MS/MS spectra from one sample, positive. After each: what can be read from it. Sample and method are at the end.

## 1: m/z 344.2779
105.036(6)
158.153(48) C9H20NO+
159.156(5)
163.074(27) C10H11O2+
198.146(6)
211.136(4)
216.156(8)
224.166(10)
242.171(9)
284.190(7)
291.189(4)
295.223(4)
325.175(4)
326.203(3)
326.263(3)
327.188(4)
342.266(10)
344.277(100) precursor
-> Best ion formula, uncertain: C19H38NO4+. (p = 0.57). RT 239 s.

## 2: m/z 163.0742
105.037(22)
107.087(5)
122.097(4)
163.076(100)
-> The ion is C10H11O2+. This scan alone may not settle the call. RT 240 s.

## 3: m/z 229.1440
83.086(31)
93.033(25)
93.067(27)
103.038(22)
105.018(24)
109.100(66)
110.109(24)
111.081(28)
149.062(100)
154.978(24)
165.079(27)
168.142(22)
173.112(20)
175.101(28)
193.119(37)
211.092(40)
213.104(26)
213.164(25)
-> Losses from the precursor: C6H10O4 to 83.086. By mass alone: 105.018 C3H5O4+, 103.038 C4H7O3+, 83.086 C6H11+. No formula scored well. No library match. RT 240 s.

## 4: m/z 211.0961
105.005(6)
105.034(27) C7H5O+
106.037(6)
107.049(6) C7H7O+
119.089(7)
135.088(5)
149.012(6)
149.059(100) C9H9O2+
150.063(15)
150.142(8)
151.113(6)
165.128(6)
175.113(11)
175.143(12)
193.060(7)
193.119(22)
193.152(7)
211.095(13) precursor
-> C11H15O4+; most likely C11H14O4 as [M+H]+. No structure assigned. (p = 0.81). RT 240 s.
Possible structures for C11H14O4 [M+H]+ (probability): 29% 2-(2-Hydroxyethoxy)ethyl benzoate, O=C(OCCOCCO)c1ccccc1 | 71% other

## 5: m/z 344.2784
99.080(12) C6H11O+
142.121(20) C8H16NO+
156.139(23) C9H18NO+
158.154(23) C9H20NO+
163.075(49) C10H11O2+
164.078(11)
172.168(50) C10H22NO+
191.102(9)
198.151(25) C11H20NO2+
210.142(10)
216.156(58)
217.167(10)
290.178(8)
295.223(9)
309.200(9)
342.240(14)
342.269(18)
344.277(100) precursor
-> Best ion formula, uncertain: C19H38NO4+. (p = 0.54). RT 243 s.

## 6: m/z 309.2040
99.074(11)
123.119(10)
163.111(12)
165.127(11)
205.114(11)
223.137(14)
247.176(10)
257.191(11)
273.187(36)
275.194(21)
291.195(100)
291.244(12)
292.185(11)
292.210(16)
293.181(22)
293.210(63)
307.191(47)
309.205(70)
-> Best ion formula, uncertain: C18H29O4+. RT 244 s.

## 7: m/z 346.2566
97.102(4) C7H13+
107.086(5) C8H11+
113.096(4)
125.096(8) C8H13O+
142.117(3)
158.154(4) C9H20NO+
168.138(3)
171.101(4) C9H15O3+
189.112(26) C9H17O4+
196.131(100)
197.140(9)
214.143(94) C11H20NO3+
215.146(11)
216.152(4)
293.210(5) C18H29O3+
328.247(6) C18H34NO4+
344.278(8)
346.258(20) precursor
-> C18H36NO5+; most likely C18H35NO5 as [M+H]+. No structure assigned. (p = 0.84). RT 245 s.

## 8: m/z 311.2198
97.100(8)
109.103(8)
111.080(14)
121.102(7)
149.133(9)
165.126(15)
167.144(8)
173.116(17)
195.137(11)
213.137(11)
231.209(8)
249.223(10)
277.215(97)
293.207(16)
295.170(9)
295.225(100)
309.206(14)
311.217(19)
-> Best ion formula, uncertain: C18H31O4+. RT 248 s.

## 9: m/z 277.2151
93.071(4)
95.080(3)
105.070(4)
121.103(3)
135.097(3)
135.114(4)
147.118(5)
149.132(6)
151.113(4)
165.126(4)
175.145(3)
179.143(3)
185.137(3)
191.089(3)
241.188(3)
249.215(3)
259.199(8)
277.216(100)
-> Best ion formula, uncertain: C18H29O2+. This scan alone may not settle the call. RT 250 s.

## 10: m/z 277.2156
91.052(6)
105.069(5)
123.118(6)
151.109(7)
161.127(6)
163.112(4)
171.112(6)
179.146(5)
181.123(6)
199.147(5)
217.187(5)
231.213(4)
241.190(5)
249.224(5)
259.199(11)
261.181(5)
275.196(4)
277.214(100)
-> Best ion formula, uncertain: C18H29O2+. RT 251 s.

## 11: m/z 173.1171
93.072(7) C7H9+
94.076(8)
95.088(8)
102.092(13)
103.091(2)
109.099(75) C8H13+
110.111(5)
111.087(2)
119.080(5)
126.101(5)
127.109(5)
137.092(8)
155.061(5)
155.109(32)
156.099(6)
156.124(3)
173.117(100) precursor
-> C9H17O3+; most likely C9H16O3 as [M+H]+. No structure assigned. This scan alone may not settle the call. (p = 0.82). RT 251 s.
Possible structures for C9H16O3 [M+H]+ (probability): 23% Hexacyclonate, O=C(O)CC1(CO)CCCCC1 | 4% 5-hydroxy-2,4-dimethylcyclohexane-1-carboxylic acid, CC1CC(C)C(C(=O)O)CC1O | 73% other

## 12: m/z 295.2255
93.072(6)
95.087(7) C7H11+
97.102(7) C7H13+
105.073(6)
109.101(8) C8H13+
125.095(7) C8H13O+
151.112(7) C10H15O+
161.128(7)
179.141(13)
189.109(15)
241.198(6) C18H25+
259.208(9) C18H27O+
275.173(8)
275.191(10)
277.215(100) C18H29O2+
278.218(18)
293.206(16)
295.224(70) precursor
-> C18H31O3+; most likely C18H30O3 as [M+H]+. No structure assigned. (p = 0.78). RT 252 s.

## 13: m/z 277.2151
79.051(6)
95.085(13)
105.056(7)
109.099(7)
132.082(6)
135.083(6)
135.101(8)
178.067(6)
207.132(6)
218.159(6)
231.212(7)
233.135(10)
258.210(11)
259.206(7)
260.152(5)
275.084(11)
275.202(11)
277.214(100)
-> The ion is C18H29O2+. RT 253 s.

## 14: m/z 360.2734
113.097(19) C7H13O+
163.073(17)
170.154(98) C10H20NO+
171.152(12)
172.163(12)
175.097(9) C8H15O4+
196.133(24) C11H18NO2+
198.146(13)
200.163(10) C11H22NO2+
210.148(10)
214.145(100) C11H20NO3+
215.145(24)
228.160(13) C12H22NO3+
242.216(11)
342.263(44) C19H36NO4+
358.213(13)
358.266(12)
360.270(71)
-> Best ion formula, uncertain: C19H38NO5+. (p = 0.88). RT 253 s.

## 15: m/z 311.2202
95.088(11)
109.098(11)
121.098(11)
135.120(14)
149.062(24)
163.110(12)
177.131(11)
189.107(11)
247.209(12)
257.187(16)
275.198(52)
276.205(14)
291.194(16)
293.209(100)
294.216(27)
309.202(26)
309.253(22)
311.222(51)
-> C18H31O4+; most likely C18H30O4 as [M+H]+. No structure assigned. RT 256 s.

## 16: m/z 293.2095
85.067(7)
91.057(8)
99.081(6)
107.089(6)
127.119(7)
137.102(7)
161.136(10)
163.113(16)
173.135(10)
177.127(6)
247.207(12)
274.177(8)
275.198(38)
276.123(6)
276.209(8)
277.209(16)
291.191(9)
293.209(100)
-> Best ion formula, uncertain: C18H29O3+. RT 258 s.

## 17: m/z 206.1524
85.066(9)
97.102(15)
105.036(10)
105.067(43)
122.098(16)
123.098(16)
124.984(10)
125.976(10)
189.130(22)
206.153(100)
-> C13H20NO+; most likely C13H19NO as [M+H]+. No structure assigned. RT 260 s.

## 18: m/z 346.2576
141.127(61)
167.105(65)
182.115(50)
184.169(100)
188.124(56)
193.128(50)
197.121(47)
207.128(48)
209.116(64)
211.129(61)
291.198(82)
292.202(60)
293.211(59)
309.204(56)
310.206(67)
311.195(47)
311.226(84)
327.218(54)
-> Best ion formula, uncertain: C18H36NO5+. This scan alone may not settle the call. Some main peaks are unassigned, so the spectrum may be mixed. RT 261 s.

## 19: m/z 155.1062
81.073(6)
86.888(8)
91.060(10)
95.052(10)
96.092(7)
107.079(4)
109.102(100) C8H13+
110.104(16)
112.086(7)
113.964(8)
127.110(12)
130.854(2)
135.087(6)
137.095(12) C9H13O+
155.108(61) precursor
-> C9H15O2+; most likely C9H14O2 as [M+H]+. No structure assigned. This scan alone may not settle the call. (p = 0.85). RT 261 s.

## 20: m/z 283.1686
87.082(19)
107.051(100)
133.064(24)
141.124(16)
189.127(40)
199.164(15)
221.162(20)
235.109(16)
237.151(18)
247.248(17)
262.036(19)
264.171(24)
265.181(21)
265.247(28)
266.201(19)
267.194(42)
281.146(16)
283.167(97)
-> Best ion formula, uncertain: C19H23O2+. This scan alone may not settle the call. Some main peaks are unassigned, so the spectrum may be mixed. RT 262 s.

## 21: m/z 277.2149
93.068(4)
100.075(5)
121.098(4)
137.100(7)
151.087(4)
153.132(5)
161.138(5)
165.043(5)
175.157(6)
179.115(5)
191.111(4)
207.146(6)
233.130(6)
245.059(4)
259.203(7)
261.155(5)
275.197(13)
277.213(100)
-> Losses from the precursor: H2O to 259.203. No formula scored well. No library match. RT 263 s.

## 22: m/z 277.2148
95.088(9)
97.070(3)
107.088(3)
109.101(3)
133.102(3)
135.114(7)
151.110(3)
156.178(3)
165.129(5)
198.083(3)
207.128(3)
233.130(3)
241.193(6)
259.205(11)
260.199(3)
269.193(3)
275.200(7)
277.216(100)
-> The ion is C18H29O2+. RT 264 s.

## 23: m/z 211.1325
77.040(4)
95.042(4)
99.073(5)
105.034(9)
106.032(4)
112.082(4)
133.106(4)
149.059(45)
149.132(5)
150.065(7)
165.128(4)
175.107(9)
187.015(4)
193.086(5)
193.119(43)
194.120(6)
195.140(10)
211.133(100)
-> The ion is C12H19O3+. This scan alone may not settle the call. RT 265 s.

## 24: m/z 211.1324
83.048(2) C5H7O+
91.055(5) C7H7+
95.050(6) C6H7O+
95.088(4)
97.066(3) C6H9O+
105.033(6) C7H5O+
111.079(2) C7H11O+
119.085(4) C9H11+
147.122(5)
149.058(15) C9H9O2+
157.104(5)
165.129(2) C11H17O+
175.106(7)
193.124(49) C12H17O2+
194.089(4)
194.124(8)
195.129(3)
211.132(100) precursor
-> C12H19O3+; most likely C12H18O3 as [M+H]+. No structure assigned. (p = 0.71). RT 266 s.
Possible structures for C12H18O3 [M+H]+ (probability): 10% 4,7-dioxadispiro[4.0.56.35]tetradecan-12-one, O=C1CCC2(CCCO2)C12CCCCO2 | 7% 4,7-dioxadispiro[4.0.56.35]tetradecan-14-one, O=C1CCC2(CCCCO2)C12CCCO2 | 83% other

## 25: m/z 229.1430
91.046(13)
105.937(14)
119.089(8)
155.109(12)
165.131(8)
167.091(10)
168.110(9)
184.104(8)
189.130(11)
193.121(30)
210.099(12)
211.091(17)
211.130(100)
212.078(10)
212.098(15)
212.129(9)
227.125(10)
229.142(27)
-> The ion is C12H21O4+. This scan alone may not settle the call. RT 268 s.

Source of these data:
Source: Homo sapiens
MS platform: maXis
Preparation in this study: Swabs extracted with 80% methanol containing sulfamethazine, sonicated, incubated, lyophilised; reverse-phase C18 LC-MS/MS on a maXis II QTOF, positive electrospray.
Treatment: decomposition of donor body outdoors
Extract: 80% methanol
Clinical group: deceased
Method: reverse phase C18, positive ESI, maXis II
Material: skin swab
Data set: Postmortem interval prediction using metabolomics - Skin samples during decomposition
